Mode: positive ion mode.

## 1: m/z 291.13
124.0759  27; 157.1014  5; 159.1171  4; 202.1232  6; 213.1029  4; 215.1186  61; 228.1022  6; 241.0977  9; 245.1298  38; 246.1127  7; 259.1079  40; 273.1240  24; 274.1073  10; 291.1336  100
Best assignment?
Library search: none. Formula: undetermined. Fragments with one fitting formula: 124.0759 C7H10NO+. Eluted at 232 s.

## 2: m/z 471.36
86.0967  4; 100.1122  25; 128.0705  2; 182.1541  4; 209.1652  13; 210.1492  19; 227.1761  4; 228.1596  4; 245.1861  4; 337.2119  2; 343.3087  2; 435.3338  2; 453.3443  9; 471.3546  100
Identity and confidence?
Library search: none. Formula: undetermined. Fragments with one fitting formula: 128.0705 C6H10NO2+, 100.1122 C6H14N+, 86.0967 C5H12N+. Eluted at 232 s.

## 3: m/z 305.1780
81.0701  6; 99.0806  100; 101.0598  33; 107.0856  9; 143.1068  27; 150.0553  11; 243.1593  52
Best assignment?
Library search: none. Formula: undetermined. Fragments with one fitting formula: 143.1068 C8H15O2+, 107.0856 C8H11+, 101.0598 C5H9O2+, 99.0806 C6H11O+, 81.0701 C6H9+. Eluted at 233 s.

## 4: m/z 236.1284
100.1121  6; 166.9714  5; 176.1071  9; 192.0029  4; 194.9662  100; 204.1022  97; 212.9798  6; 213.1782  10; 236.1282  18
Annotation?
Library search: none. Formula: undetermined. Fragments with one fitting formula: 100.1121 C6H14N+. Eluted at 233 s.

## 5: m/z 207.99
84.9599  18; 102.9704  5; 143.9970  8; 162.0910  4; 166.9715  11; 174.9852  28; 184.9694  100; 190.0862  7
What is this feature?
Reads as inorganic or metal-containing ion. Eluted at 234 s.

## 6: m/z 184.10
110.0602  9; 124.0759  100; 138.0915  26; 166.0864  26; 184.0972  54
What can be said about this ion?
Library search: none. Formula: undetermined. Eluted at 236 s.

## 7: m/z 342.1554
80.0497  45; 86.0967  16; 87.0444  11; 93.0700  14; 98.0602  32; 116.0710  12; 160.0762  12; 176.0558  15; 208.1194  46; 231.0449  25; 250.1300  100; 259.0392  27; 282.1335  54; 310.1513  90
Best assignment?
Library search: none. Formula: undetermined. Fragments with one fitting formula: 116.0710 C5H10NO2+, 98.0602 C5H8NO+, 93.0700 C7H9+, 87.0444 C4H7O2+, 86.0967 C5H12N+, 80.0497 C5H6N+. Eluted at 237 s.

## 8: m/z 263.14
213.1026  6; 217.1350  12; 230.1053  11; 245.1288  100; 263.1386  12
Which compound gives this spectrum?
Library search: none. Formula: undetermined. Eluted at 239 s.

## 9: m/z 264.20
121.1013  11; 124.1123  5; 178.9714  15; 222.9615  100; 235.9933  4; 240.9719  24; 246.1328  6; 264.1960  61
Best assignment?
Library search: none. Formula: undetermined. Eluted at 240 s.

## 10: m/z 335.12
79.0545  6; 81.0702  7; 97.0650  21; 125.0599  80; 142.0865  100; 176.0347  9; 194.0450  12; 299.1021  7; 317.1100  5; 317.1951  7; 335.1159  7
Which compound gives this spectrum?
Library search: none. Formula: undetermined. Fragments with one fitting formula: 142.0865 C7H12NO2+, 125.0599 C7H9O2+, 97.0650 C6H9O+, 81.0702 C6H9+, 79.0545 C6H7+. Eluted at 240 s.

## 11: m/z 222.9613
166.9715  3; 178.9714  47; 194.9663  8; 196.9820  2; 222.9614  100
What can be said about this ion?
Reads as inorganic or metal-containing ion. Eluted at 241 s.

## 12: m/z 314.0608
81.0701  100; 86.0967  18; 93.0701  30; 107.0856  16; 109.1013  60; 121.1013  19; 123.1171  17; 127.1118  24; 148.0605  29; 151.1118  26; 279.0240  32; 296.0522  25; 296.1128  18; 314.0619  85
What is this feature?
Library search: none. Formula: undetermined. Fragments with one fitting formula: 109.1013 C8H13+, 107.0856 C8H11+, 93.0701 C7H9+, 86.0967 C5H12N+, 81.0701 C6H9+. Eluted at 243 s.

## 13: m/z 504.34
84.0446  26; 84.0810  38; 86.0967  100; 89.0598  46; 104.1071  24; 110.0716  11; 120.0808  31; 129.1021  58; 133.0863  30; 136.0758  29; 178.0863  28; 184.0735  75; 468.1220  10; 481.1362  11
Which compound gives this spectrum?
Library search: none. Formula: undetermined. Fragments with one fitting formula: 136.0758 C8H10NO+, 133.0863 C6H13O3+, 120.0808 C8H10N+, 110.0716 C5H8N3+, 104.1071 C5H14NO+, 89.0598 C4H9O2+, 86.0967 C5H12N+, 84.0810 C5H10N+, 84.0446 C4H6NO+. Eluted at 243 s.

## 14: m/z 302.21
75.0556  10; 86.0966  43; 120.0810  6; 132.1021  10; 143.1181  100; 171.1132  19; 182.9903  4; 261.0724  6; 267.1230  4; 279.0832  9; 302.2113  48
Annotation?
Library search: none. Formula: undetermined. Fragments with one fitting formula: 132.1021 C6H14NO2+, 120.0810 C8H10N+, 86.0966 C5H12N+, 75.0556 C2H7N2O+. Eluted at 245 s.

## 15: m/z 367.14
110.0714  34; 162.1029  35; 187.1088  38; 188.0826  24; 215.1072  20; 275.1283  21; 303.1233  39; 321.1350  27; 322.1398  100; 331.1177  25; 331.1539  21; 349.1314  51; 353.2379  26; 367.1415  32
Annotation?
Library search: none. Formula: undetermined. Fragments with one fitting formula: 162.1029 C9H12N3+, 110.0714 C5H8N3+. Eluted at 248 s.

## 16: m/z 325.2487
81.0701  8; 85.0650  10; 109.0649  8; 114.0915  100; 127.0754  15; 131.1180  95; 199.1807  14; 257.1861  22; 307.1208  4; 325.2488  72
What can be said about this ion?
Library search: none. Formula: undetermined. Fragments with one fitting formula: 131.1180 C6H15N2O+, 127.0754 C7H11O2+, 114.0915 C6H12NO+, 109.0649 C7H9O+, 85.0650 C5H9O+, 81.0701 C6H9+. Eluted at 251 s.

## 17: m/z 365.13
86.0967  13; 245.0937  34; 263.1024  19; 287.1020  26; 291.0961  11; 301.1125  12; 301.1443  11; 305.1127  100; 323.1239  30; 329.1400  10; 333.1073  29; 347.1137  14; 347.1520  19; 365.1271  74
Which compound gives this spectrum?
Probably not a sample metabolite as such: calcium adduct ion, CaC12H27N3O5S+. Eluted at 251 s.

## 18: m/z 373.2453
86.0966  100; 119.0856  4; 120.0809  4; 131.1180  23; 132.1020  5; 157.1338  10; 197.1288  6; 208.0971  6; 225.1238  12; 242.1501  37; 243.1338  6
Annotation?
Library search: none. Formula: undetermined. Fragments with one fitting formula: 157.1338 C8H17N2O+, 132.1020 C6H14NO2+, 131.1180 C6H15N2O+, 86.0966 C5H12N+. Eluted at 252 s.

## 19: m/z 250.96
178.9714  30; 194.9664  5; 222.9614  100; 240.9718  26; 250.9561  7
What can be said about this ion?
Reads as inorganic or metal-containing ion. Eluted at 253 s.

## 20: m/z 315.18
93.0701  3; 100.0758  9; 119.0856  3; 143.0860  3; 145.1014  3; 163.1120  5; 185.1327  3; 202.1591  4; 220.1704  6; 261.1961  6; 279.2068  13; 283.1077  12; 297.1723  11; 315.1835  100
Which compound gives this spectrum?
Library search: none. Formula: undetermined. Fragments with one fitting formula: 163.1120 C11H15O+, 143.0860 C11H11+, 119.0856 C9H11+, 100.0758 C5H10NO+, 93.0701 C7H9+. Eluted at 253 s.

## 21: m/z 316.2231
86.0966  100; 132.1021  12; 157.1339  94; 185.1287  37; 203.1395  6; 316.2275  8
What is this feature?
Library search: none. Formula: undetermined. Fragments with one fitting formula: 157.1339 C8H17N2O+, 132.1021 C6H14NO2+, 86.0966 C5H12N+. Eluted at 255 s.

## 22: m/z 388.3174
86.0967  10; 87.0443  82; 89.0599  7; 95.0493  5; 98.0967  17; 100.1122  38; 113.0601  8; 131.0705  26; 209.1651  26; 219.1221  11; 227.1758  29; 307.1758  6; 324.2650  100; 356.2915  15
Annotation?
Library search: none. Formula: undetermined. Fragments with one fitting formula: 131.0705 C6H11O3+, 113.0601 C6H9O2+, 100.1122 C6H14N+, 98.0967 C6H12N+, 95.0493 C6H7O+, 89.0599 C4H9O2+, 87.0443 C4H7O2+, 86.0967 C5H12N+. Eluted at 256 s.

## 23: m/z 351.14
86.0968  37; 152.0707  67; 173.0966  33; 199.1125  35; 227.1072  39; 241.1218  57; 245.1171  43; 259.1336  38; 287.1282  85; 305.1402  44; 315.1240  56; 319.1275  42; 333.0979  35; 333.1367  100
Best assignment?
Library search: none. Formula: undetermined. Fragments with one fitting formula: 152.0707 C8H10NO2+, 86.0968 C5H12N+. Eluted at 256 s.

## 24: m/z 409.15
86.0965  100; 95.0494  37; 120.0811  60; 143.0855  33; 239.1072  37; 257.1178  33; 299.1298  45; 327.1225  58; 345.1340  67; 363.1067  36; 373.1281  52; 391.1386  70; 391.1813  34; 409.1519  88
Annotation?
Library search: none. Formula: undetermined. Fragments with one fitting formula: 143.0855 C11H11+, 120.0811 C8H10N+, 95.0494 C6H7O+, 86.0965 C5H12N+. Eluted at 257 s.

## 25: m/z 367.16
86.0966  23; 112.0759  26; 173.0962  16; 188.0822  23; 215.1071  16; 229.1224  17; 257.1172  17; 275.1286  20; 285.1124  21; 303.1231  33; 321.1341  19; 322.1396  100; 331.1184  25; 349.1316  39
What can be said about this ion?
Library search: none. Formula: undetermined. Fragments with one fitting formula: 112.0759 C6H10NO+, 86.0966 C5H12N+. Eluted at 258 s.

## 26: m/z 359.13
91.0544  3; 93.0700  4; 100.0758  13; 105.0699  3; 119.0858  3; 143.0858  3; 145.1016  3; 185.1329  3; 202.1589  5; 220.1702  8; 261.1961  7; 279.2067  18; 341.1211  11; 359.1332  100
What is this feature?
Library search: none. Formula: undetermined. Fragments with one fitting formula: 145.1016 C11H13+, 143.0858 C11H11+, 119.0858 C9H11+, 105.0699 C8H9+, 100.0758 C5H10NO+, 93.0700 C7H9+, 91.0544 C7H7+. Eluted at 263 s.

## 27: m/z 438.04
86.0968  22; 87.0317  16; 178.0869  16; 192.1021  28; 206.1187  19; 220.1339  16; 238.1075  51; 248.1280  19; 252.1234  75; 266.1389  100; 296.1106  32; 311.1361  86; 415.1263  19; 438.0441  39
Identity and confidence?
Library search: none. Formula: undetermined. Fragments with one fitting formula: 86.0968 C5H12N+. Eluted at 266 s.

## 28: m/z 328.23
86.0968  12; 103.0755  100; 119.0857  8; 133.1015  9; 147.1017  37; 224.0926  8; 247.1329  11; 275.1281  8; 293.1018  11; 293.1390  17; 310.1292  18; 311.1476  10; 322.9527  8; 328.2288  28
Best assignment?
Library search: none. Formula: undetermined. Fragments with one fitting formula: 119.0857 C9H11+, 103.0755 C5H11O2+, 86.0968 C5H12N+. Eluted at 267 s.

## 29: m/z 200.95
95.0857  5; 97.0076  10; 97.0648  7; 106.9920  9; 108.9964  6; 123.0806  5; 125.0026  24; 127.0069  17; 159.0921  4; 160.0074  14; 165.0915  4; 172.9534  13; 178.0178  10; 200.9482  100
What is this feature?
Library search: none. Formula: undetermined. Eluted at 268 s.

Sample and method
Species named by the depositors: Pseudonitzschia
Mass spectrometer: Q-Exactive
Study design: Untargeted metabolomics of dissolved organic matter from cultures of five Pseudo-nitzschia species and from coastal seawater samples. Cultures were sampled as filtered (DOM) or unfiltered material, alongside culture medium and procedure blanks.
Setting: coastal seawater site
Extract: unfiltered
Material: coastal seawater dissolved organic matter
Data set: Pseudonitzschia Metabolomes
Tags: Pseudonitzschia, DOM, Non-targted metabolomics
